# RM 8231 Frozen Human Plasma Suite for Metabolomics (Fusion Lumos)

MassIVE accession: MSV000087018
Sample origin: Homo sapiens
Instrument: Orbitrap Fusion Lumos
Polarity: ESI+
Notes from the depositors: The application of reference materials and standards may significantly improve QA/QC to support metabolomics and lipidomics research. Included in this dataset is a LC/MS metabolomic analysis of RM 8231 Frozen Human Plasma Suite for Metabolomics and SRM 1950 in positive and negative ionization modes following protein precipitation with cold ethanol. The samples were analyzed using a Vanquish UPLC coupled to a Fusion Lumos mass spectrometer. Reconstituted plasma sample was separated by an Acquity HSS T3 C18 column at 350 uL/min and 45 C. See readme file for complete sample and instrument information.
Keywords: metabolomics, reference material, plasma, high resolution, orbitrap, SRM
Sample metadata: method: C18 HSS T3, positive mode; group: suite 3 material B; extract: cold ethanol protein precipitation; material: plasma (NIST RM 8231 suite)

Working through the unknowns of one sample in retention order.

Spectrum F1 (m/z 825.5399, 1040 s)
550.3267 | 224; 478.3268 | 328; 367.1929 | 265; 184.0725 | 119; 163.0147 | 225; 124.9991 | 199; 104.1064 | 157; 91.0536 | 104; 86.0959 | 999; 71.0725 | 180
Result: By mass alone: 104.1064 C5H14NO+, 91.0536 C7H7+, 86.0959 C5H12N+. Commonly read as 104.1064 (choline), though other structures fit.

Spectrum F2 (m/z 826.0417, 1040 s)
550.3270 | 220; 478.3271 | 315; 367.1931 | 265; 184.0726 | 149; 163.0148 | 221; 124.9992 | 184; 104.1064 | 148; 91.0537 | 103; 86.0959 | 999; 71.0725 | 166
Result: By mass alone: 104.1064 C5H14NO+, 91.0537 C7H7+, 86.0959 C5H12N+.

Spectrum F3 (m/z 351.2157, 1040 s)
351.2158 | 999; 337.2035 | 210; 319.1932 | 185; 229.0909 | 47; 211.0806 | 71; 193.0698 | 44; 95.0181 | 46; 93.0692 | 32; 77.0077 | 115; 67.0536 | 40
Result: By mass alone: 93.0692 C7H9+, 67.0536 C5H7+.

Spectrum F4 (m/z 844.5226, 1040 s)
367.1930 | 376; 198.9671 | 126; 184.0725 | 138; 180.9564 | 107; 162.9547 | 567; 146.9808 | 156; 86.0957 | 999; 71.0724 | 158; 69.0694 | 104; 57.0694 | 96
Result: By mass alone: 86.0957 C5H12N+, 69.0694 C5H9+, 57.0694 C4H9+.

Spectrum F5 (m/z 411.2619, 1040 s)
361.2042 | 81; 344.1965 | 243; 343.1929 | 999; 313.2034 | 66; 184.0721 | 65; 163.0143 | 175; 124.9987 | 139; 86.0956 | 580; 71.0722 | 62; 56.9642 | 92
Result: By mass alone: 86.0956 C5H12N+.

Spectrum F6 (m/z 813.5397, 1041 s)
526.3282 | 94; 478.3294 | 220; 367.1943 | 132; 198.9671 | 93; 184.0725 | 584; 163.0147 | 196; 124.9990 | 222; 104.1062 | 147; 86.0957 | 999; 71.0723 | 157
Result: By mass alone: 104.1062 C5H14NO+, 86.0957 C5H12N+.

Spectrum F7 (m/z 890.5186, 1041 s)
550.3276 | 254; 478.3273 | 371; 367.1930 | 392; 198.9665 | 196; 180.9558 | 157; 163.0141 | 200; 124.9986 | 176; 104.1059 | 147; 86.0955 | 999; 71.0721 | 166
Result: By mass alone: 104.1059 C5H14NO+, 86.0955 C5H12N+.

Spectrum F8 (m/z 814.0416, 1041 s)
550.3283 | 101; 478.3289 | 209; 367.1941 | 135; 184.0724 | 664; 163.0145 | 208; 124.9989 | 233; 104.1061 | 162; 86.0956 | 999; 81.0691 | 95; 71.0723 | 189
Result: By mass alone: 104.1061 C5H14NO+, 86.0956 C5H12N+, 81.0691 C6H9+. Commonly read as 104.1061 (choline), though other structures fit.

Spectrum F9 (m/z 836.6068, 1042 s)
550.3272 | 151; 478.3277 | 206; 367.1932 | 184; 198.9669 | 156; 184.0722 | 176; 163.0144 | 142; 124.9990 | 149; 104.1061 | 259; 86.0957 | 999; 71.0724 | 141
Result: Best ion formula, uncertain: C48H85NO8P+. What was isolated is the M+2 isotope of that ion. Confidence 0.52.

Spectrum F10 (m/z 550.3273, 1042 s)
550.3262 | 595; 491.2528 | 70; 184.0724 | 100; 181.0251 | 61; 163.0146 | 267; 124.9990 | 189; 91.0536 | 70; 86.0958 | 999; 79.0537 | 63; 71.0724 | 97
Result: Best ion formula, uncertain: C30H49NO6P+. Likely class: Glycerophospholipids. Confidence 0.64.
Chance of each structure for C30H49NO6P [M]+: 0.09 CCC=CCC=CCC=CCC=CCC=CCC=CCCC(=O)OCC1COP(=O)(OCC[N+](C)(C)C)O1 (in silico) | 0.91 something else
Annotated peaks: 79.0537 = C6H7+ | 86.0958 = C5H12N+ | 91.0536 = C7H7+ | 124.9990 = C2H6O4P+ | 163.0146 = C5H8O4P+ | 181.0251 = C5H10O5P+ | 184.0724 = C5H15NO4P+ | 491.2528 = C27H40O6P+ (C3H9N lost) | 550.3262 = precursor

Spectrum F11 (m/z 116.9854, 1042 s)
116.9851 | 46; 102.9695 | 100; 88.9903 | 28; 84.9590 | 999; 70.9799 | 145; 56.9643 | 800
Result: Likely inorganic or metal-containing ion. Confidence 0.80.

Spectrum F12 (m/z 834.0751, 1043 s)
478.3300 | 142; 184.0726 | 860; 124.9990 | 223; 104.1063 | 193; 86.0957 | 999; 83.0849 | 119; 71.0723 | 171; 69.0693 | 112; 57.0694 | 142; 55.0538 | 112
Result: By mass alone: 104.1063 C5H14NO+, 86.0957 C5H12N+, 83.0849 C6H11+, 69.0693 C5H9+, 57.0694 C4H9+, 55.0538 C4H7+. Commonly read as 104.1063 (choline), though other structures fit.

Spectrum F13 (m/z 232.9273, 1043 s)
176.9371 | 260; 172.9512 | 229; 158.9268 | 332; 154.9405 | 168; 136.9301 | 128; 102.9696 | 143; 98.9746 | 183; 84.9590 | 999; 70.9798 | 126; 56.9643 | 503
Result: Likely inorganic or metal-containing ion. Confidence 0.80.

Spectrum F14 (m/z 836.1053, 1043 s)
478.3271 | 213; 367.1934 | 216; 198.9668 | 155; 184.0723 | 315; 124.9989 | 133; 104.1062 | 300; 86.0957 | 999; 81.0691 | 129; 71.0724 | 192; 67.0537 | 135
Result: By mass alone: 104.1062 C5H14NO+, 86.0957 C5H12N+, 81.0691 C6H9+, 67.0537 C5H7+. Commonly read as 104.1062 (choline), though other structures fit.

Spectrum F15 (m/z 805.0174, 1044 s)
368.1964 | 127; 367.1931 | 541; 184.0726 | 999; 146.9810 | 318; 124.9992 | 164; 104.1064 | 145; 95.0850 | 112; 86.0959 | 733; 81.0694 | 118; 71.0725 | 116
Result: By mass alone: 104.1064 C5H14NO+, 95.0850 C7H11+, 86.0959 C5H12N+, 81.0694 C6H9+.

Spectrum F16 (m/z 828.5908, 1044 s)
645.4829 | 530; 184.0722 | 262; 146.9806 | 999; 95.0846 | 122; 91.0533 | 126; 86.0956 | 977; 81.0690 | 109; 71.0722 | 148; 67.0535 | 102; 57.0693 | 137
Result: By mass alone: 95.0846 C7H11+, 91.0533 C7H7+, 86.0956 C5H12N+, 81.0690 C6H9+, 67.0535 C5H7+, 57.0693 C4H9+.

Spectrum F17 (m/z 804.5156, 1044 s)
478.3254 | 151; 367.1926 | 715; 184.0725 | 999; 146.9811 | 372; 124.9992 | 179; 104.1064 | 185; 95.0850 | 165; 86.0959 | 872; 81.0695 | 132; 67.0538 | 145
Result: By mass alone: 104.1064 C5H14NO+, 95.0850 C7H11+, 86.0959 C5H12N+, 81.0695 C6H9+, 67.0538 C5H7+. Commonly read as 104.1064 (choline), though other structures fit.

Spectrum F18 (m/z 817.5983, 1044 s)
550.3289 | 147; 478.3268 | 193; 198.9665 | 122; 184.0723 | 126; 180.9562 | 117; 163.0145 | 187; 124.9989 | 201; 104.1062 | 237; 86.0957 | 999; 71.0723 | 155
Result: By mass alone: 104.1062 C5H14NO+, 86.0957 C5H12N+. Commonly read as 104.1062 (choline), though other structures fit.

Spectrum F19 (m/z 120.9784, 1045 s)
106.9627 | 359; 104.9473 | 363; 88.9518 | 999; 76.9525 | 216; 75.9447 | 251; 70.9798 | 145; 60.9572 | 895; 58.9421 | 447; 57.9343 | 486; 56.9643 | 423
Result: Likely inorganic or metal-containing ion. Confidence 0.80.

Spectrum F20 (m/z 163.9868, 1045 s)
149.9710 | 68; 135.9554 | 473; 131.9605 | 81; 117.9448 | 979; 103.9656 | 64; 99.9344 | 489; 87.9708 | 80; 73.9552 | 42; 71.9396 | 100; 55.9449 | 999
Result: Likely inorganic or metal-containing ion. Confidence 0.80.

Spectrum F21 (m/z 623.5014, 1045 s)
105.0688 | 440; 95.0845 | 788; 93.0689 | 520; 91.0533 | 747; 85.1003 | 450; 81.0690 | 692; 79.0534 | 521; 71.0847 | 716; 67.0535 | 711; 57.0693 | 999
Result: Best ion formula, uncertain: C41H67O4+.
Annotated peaks: 57.0693 = C4H9+ | 67.0535 = C5H7+ | 71.0847 = C5H11+ | 79.0534 = C6H7+ | 81.0690 = C6H9+ | 85.1003 = C6H13+ | 91.0533 = C7H7+ | 93.0689 = C7H9+ | 95.0845 = C7H11+ | 105.0688 = C8H9+

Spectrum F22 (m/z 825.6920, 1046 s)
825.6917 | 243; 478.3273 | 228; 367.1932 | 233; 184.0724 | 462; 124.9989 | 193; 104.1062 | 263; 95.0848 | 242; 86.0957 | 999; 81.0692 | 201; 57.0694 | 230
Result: By mass alone: 104.1062 C5H14NO+, 95.0848 C7H11+, 86.0957 C5H12N+, 81.0692 C6H9+, 57.0694 C4H9+. Commonly read as 104.1062 (choline), though other structures fit.

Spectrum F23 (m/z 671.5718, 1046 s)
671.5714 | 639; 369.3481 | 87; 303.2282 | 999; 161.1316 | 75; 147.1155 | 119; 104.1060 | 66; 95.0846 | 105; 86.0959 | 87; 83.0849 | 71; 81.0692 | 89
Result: A weak lead: CE 18:2, C45H76O2, [M+Na]+.

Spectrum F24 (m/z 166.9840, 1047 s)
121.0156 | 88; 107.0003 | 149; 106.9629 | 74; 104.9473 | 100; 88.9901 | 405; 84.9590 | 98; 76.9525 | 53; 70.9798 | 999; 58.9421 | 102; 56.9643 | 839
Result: Likely inorganic or metal-containing ion. Confidence 0.80.

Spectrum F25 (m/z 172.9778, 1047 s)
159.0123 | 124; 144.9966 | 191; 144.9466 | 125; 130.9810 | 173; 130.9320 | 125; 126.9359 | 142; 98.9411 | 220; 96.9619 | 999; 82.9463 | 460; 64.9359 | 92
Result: Likely inorganic or metal-containing ion. Confidence 0.80.

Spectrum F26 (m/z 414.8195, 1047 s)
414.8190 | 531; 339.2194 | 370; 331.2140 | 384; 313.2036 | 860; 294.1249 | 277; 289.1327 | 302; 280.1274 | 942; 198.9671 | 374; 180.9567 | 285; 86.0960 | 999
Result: By mass alone: 86.0960 C5H12N+.

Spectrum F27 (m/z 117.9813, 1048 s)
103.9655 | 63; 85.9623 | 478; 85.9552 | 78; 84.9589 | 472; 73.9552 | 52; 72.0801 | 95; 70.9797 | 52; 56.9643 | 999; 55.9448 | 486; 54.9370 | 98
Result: Likely inorganic or metal-containing ion. Confidence 0.80.

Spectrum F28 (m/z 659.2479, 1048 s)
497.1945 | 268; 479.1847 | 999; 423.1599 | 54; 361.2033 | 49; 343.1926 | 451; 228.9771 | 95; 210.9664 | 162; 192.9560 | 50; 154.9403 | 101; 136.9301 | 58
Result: Losses from the precursor: C6H10O5 to 497.1945, C6H12O6 to 479.1847.

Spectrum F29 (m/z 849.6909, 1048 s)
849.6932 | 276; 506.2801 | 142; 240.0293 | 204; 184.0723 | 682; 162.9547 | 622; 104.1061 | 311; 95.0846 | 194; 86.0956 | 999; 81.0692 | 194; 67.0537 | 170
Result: By mass alone: 104.1061 C5H14NO+, 95.0846 C7H11+, 86.0956 C5H12N+, 81.0692 C6H9+, 67.0537 C5H7+. Commonly read as 104.1061 (choline), though other structures fit.

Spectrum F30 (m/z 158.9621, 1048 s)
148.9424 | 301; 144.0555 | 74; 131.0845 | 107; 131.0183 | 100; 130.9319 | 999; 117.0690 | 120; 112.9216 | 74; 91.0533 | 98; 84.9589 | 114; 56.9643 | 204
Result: No annotation.

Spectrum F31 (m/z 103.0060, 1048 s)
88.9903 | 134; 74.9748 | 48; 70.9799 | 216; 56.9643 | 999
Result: Likely calcium adduct ion: CaC2H7O2+. Confidence 0.87.

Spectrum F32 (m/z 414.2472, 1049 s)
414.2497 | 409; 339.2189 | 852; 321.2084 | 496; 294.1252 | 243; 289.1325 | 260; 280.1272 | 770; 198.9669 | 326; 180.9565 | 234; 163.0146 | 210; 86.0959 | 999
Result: By mass alone: 86.0959 C5H12N+.

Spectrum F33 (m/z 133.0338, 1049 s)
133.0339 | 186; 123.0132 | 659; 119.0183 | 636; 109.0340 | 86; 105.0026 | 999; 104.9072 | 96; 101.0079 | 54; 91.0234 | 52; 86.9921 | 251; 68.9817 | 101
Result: Likely magnesium adduct ion: MgC3H9O4+. Confidence 0.97.

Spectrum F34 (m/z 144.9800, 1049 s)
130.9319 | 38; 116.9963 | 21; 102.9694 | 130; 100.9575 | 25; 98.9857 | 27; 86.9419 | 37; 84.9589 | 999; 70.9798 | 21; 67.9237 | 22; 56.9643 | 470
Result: Likely inorganic or metal-containing ion. Confidence 0.80.
